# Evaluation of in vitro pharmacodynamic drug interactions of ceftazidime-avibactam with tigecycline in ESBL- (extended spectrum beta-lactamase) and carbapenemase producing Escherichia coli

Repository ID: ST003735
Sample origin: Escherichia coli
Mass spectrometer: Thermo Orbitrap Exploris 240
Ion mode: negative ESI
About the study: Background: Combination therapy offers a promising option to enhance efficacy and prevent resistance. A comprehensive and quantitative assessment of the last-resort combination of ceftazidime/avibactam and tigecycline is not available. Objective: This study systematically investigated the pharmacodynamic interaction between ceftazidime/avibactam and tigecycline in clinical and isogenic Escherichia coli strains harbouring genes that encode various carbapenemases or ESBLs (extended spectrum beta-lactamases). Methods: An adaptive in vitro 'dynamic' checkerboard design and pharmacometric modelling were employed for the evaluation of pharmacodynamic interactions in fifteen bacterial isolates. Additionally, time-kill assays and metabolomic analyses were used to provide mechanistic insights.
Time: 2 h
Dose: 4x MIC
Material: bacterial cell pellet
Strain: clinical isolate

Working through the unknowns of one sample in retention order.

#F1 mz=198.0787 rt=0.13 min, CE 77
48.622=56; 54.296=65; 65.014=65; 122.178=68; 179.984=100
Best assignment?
The ion is C10H8N5-. A better scan would help confirm this. Much of the strong signal is not assigned to this ion.

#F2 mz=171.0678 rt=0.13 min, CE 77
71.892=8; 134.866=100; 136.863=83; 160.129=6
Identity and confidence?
The ion is C9H7N4-. A better scan would help confirm this. Much of the strong signal is not assigned to this ion.

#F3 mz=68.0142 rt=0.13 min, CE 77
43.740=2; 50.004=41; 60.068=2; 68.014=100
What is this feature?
Ion C3H2NO-, likely [M-H]- of C3H3NO; structure open. A better scan would help confirm this. Estimated probability 0.85.
Fragment ions: m/z 68.014 C3H2NO- (precursor); m/z 50.004 C3N- (loss of H2O)
